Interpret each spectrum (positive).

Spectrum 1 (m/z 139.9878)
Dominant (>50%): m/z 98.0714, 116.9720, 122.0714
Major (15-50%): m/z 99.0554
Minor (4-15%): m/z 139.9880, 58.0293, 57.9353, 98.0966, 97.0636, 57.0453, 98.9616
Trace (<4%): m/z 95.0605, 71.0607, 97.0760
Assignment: Likely inorganic or metal-containing ion. This scan alone may not settle the call. Retention time: 423 s.

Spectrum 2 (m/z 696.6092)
Dominant (>50%): m/z 678.6042 [C42H80NO5+ loss of H2O], 87.0442 [C4H7O2+], 81.0701 [C6H9+], 95.0856 [C7H11+]
Major (15-50%): m/z 60.0449 [C2H6NO+], 151.1122 [C10H15O+], 71.0859 [C5H11+], 57.0705 [C4H9+], 109.1014 [C8H13+], 155.1433 [C10H19O+], 119.0852 [C9H11+], 85.1014 [C6H13+], 93.0701 [C7H9+], 679.6080
Assignment: Best ion formula, uncertain: C42H82NO6+. Retention time: 436 s.

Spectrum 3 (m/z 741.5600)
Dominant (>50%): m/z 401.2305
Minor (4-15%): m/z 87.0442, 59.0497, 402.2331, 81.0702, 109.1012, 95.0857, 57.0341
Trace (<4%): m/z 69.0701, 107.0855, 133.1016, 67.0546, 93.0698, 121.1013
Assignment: Formula candidates: C41H77N2O9+, score 0.09. Low-mass fragments fit 109.1012 C8H13+, 95.0857 C7H11+, 87.0442 C4H7O2+, 81.0702 C6H9+, 59.0497 C3H7O+, 57.0341 C3H5O+. Retention time: 427 s.

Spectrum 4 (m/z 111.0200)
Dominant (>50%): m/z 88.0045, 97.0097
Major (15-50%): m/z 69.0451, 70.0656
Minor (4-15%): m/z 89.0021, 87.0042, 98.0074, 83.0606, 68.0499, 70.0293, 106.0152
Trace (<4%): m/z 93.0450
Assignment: No annotation. Retention time: 426 s.

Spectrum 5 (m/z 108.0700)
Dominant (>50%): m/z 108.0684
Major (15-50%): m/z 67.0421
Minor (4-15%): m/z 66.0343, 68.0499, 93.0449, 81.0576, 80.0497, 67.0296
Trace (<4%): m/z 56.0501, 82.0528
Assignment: Low-mass fragments fit 93.0449 C5H5N2+, 80.0497 C5H6N+, 68.0499 C4H6N+, 67.0296 C3H3N2+, 66.0343 C4H4N+. Retention time: 427 s.

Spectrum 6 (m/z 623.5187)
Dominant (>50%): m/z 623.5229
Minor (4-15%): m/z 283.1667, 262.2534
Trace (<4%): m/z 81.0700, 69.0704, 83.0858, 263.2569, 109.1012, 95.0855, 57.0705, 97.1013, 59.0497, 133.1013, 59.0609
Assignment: Low-mass fragments fit 109.1012 C8H13+, 97.1013 C7H13+, 95.0855 C7H11+, 83.0858 C6H11+, 81.0700 C6H9+, 69.0704 C5H9+, 59.0609 C2H7N2+, 59.0497 C3H7O+, 57.0705 C4H9+. Retention time: 436 s.

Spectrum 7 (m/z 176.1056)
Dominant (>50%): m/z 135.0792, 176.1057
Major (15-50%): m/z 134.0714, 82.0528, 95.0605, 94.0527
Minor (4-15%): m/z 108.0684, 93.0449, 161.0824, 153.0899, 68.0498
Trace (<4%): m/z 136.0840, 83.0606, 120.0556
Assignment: No annotation. Retention time: 422 s.

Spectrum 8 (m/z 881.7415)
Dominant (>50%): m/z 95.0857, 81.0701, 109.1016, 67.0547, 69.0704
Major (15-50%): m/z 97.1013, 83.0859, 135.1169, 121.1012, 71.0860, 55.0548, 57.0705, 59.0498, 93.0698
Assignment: Low-mass fragments fit 135.1169 C10H15+, 109.1016 C8H13+, 97.1013 C7H13+, 95.0857 C7H11+, 93.0698 C7H9+, 83.0859 C6H11+, 81.0701 C6H9+, 71.0860 C5H11+, 69.0704 C5H9+, 67.0547 C5H7+, 59.0498 C3H7O+, 57.0705 C4H9+, 55.0548 C4H7+. Retention time: 437 s.

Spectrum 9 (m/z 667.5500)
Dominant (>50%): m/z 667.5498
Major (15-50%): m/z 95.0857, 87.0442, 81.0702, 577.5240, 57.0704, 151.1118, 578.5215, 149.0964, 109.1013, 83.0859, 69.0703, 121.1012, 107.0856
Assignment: Low-mass fragments fit 149.0964 C10H13O+, 109.1013 C8H13+, 107.0856 C8H11+, 95.0857 C7H11+, 87.0442 C4H7O2+, 83.0859 C6H11+, 81.0702 C6H9+, 69.0703 C5H9+, 57.0704 C4H9+. Retention time: 428 s.

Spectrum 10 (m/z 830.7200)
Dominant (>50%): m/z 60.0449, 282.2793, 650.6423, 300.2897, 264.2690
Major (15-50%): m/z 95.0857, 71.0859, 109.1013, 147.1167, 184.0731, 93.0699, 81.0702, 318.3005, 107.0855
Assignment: Low-mass fragments fit 147.1167 C11H15+, 109.1013 C8H13+, 107.0855 C8H11+, 95.0857 C7H11+, 93.0699 C7H9+, 81.0702 C6H9+, 71.0859 C5H11+, 60.0449 C2H6NO+. Retention time: 438 s.

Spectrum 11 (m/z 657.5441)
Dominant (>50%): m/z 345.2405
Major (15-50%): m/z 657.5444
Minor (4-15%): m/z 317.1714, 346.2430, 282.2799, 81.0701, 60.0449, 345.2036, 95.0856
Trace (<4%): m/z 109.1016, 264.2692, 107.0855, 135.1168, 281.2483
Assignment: Low-mass fragments fit 81.0701 C6H9+, 60.0449 C2H6NO+. Retention time: 430 s.

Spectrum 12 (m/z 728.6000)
Dominant (>50%): m/z 227.1278 [C12H19O4+], 95.0856 [C7H11+]
Major (15-50%): m/z 455.3307, 387.2521 [C24H35O4+], 125.0959, 483.3675 [C28H51O6+], 81.0701 [C6H9+], 523.4712 [C33H63O4+], 97.1014 [C7H13+], 109.1010 [C8H13+], 57.0705 [C4H9+], 189.1124 [C9H17O4+], 83.0858 [C6H11+], 71.0859 [C5H11+]
Assignment: Best ion formula, uncertain: C42H82NO8+. This scan alone may not settle the call. Retention time: 425 s.

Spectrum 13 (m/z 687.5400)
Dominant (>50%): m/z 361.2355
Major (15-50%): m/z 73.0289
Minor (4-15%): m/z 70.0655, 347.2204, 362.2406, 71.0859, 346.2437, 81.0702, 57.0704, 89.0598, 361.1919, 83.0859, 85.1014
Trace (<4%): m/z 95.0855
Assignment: Formula candidates: C38H76N2O6P+, score 0.09. Low-mass fragments fit 81.0702 C6H9+, 73.0289 C3H5O2+, 71.0859 C5H11+, 70.0655 C4H8N+, 57.0704 C4H9+. Retention time: 437 s.

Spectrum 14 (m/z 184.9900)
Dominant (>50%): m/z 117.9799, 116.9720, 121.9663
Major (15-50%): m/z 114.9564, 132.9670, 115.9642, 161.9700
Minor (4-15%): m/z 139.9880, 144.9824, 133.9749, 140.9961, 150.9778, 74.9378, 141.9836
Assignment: Likely inorganic or metal-containing ion. Retention time: 435 s.

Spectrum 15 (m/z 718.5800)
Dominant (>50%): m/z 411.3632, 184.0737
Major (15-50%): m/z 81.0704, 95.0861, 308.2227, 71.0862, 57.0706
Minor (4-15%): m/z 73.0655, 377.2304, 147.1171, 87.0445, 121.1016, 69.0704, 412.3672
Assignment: Low-mass fragments fit 147.1171 C11H15+, 95.0861 C7H11+, 87.0445 C4H7O2+, 81.0704 C6H9+, 73.0655 C4H9O+, 71.0862 C5H11+, 69.0704 C5H9+, 57.0706 C4H9+. Retention time: 437 s.

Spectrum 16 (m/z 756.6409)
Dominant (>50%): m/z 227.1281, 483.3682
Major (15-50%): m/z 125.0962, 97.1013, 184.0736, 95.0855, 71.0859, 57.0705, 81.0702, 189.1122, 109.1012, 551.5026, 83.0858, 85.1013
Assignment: Low-mass fragments fit 109.1012 C8H13+, 97.1013 C7H13+, 95.0855 C7H11+, 85.1013 C6H13+, 83.0858 C6H11+, 81.0702 C6H9+, 71.0859 C5H11+, 57.0705 C4H9+. Retention time: 424 s.

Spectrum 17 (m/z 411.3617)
Dominant (>50%): m/z 411.3626 [C29H47O+ (precursor)]
Major (15-50%): m/z 81.0701 [C6H9+]
Minor (4-15%): m/z 95.0855 [C7H11+], 71.0858 [C5H11+], 157.1014 [C12H13+], 97.1012 [C7H13+], 109.1013 [C8H13+], 69.0702 [C5H9+], 83.0856 [C6H11+], 85.1013 [C6H13+]
Trace (<4%): m/z 107.0491 [C7H7O+], 123.1169 [C9H15+], 87.0442, 107.0857 [C8H11+]
Assignment: C29H47O+; most likely C29H46O as [M+H]+. No structure assigned. Likely class: Steroids and steroid derivatives. Retention time: 433 s.
Ranked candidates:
- Stigmasta-3,5-dien-7-one, CCC(CCC(C)C1CCC2C3C(=O)C=C4C=CCCC4(C)C3CCC12C)C(C)C as [M+H]+: 0.32
- CCC(CCC(C)C1CCC2C3C(=O)C=C4CC(O)CCC4(C)C3CCC12C)C(C)C as [M+H-H2O]+: 0.06
- Stigmasta-4,6-dien-3-one, CCC(CCC(C)C1CCC2C3C=CC4=CC(=O)CCC4(C)C3CCC12C)C(C)C as [M+H]+: 0.04
- something else: 0.58

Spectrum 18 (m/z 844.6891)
Dominant (>50%): m/z 60.0449 [C2H6NO+], 262.2534 [C18H32N+], 664.6230 [C42H82NO4+ loss of C6H12O6], 280.2628 [C18H34NO+]
Major (15-50%): m/z 95.0856 [C7H11+], 107.0857 [C8H11+], 81.0701 [C6H9+], 121.1013, 133.1011, 298.2735 [C18H36NO2+], 109.1013 [C8H13+], 93.0699 [C7H9+], 682.6313 [C42H84NO5+ loss of C6H10O5], 184.0731 [C9H12O4+•]
Assignment: Tentatively the lipid HexCer 42:1;O4 (C48H93NO10, [M+H]+). Retention time: 425 s.

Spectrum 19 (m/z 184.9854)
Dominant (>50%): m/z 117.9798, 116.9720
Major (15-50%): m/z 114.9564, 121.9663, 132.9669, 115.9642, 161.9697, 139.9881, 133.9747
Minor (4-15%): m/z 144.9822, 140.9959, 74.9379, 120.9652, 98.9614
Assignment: Likely inorganic or metal-containing ion. Retention time: 424 s.

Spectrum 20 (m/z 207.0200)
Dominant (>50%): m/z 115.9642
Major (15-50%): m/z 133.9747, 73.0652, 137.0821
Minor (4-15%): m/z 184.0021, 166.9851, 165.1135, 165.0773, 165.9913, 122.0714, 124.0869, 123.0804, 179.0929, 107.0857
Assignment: Not annotated. Retention time: 423 s.

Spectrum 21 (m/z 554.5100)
Dominant (>50%): m/z 264.2687 [C18H34N+]
Major (15-50%): m/z 252.2687 [C17H34N+]
Minor (4-15%): m/z 73.0288 [C3H5O2+], 89.0599, 282.2788 [C18H36NO+], 265.2723, 518.4949 [C34H64NO2+ loss of 2 H2O], 57.0705 [C4H9+], 133.0858, 71.0860 [C5H11+], 81.0701 [C6H9+]
Trace (<4%): m/z 82.0655, 56.0501, 95.0858
Assignment: Likely the lipid Cer 34:1;O3 (C34H67NO4, [M+H]+). Retention time: 437 s.

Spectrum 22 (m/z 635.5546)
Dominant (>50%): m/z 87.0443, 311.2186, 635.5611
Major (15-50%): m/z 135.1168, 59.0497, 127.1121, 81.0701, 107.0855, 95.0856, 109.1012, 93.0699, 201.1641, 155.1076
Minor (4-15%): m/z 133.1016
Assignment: Low-mass fragments fit 155.1076 C9H15O2+, 135.1168 C10H15+, 127.1121 C8H15O+, 109.1012 C8H13+, 107.0855 C8H11+, 95.0856 C7H11+, 93.0699 C7H9+, 87.0443 C4H7O2+, 81.0701 C6H9+, 59.0497 C3H7O+. Retention time: 434 s.

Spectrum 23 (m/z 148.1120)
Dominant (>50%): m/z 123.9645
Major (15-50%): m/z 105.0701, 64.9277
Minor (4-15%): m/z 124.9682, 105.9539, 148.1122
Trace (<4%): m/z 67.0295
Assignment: Composition C10H14N+; not identified further. This scan alone may not settle the call. Much of the strong signal is not assigned to this ion. Retention time: 429 s.

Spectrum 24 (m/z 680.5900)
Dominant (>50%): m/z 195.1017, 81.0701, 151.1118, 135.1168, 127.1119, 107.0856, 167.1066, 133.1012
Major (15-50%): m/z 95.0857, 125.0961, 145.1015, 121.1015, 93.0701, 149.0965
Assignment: Low-mass fragments fit 149.0965 C10H13O+, 145.1015 C11H13+, 135.1168 C10H15+, 107.0856 C8H11+, 95.0857 C7H11+, 93.0701 C7H9+, 81.0701 C6H9+. Retention time: 433 s.

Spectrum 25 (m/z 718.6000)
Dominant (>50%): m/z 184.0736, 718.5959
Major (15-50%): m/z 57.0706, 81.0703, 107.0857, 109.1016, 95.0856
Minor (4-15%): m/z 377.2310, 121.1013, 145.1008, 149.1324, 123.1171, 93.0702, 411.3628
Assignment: Low-mass fragments fit 149.1324 C11H17+, 145.1008 C11H13+, 123.1171 C9H15+, 109.1016 C8H13+, 107.0857 C8H11+, 95.0856 C7H11+, 93.0702 C7H9+, 81.0703 C6H9+, 57.0706 C4H9+. Retention time: 427 s.

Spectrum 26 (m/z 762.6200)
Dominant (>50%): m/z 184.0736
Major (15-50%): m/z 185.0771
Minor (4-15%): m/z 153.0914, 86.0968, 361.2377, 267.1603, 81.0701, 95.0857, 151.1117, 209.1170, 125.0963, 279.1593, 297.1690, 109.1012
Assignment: Low-mass fragments fit 109.1012 C8H13+, 95.0857 C7H11+, 86.0968 C5H12N+, 81.0701 C6H9+. Retention time: 432 s.

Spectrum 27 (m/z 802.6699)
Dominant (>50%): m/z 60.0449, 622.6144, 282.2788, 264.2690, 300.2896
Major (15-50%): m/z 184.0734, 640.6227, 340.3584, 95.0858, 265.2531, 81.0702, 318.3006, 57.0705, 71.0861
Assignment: Low-mass fragments fit 95.0858 C7H11+, 81.0702 C6H9+, 71.0861 C5H11+, 60.0449 C2H6NO+, 57.0705 C4H9+. Retention time: 428 s.

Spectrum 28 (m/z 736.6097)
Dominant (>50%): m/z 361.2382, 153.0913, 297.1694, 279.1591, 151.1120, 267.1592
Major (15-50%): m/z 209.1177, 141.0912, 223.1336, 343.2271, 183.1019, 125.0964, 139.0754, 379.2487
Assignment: Formula candidates: C44H82NO7+, score 0.79. Top candidate: [M+H]+ of C44H81NO7. If C44H82NO7+: fragment formulas: 379.2487 C22H35O5+, 361.2382 C22H33O4+, 343.2271 C22H31O3+, 297.1694 C16H25O5+, 279.1591 C16H23O4+, 267.1592 C15H23O4+, 223.1336 C13H19O3+, 209.1177 C12H17O3+, 183.1019 C10H15O3+, 153.0913 C9H13O2+, 151.1120 C10H15O+, 141.0912 C8H13O2+, 139.0754 C8H11O2+. Retention time: 431 s.

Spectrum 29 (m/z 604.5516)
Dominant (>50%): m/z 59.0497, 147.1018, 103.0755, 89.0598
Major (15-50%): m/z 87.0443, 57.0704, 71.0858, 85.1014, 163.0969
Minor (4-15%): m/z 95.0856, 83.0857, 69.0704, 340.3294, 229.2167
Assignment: Formula candidates: C35H74NO6+, score 0.55. Top candidate: [M+NH4]+ of C35H70O6. If C35H74NO6+: main product ions: 229.2167 C14H29O2+, 163.0969 C7H15O4+, 147.1018 C7H15O3+, 103.0755 C5H11O2+, 95.0856 C7H11+, 87.0443 C4H7O2+, 85.1014 C6H13+, 83.0857 C6H11+, 71.0858 C5H11+, 69.0704 C5H9+, 59.0497 C3H7O+, 57.0704 C4H9+. Retention time: 430 s.

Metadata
Organism or sample type: Homo sapiens
Instrument: Q Exactive
Study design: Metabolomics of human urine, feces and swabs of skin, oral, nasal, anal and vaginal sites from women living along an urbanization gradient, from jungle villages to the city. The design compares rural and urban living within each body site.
Method: C18 positive ESI, Q Exactive
Clinical group: healthy
Extract: ethanol-water (9:1)
Material: vagina
Dataset: Amerindians UrbanizationGradient
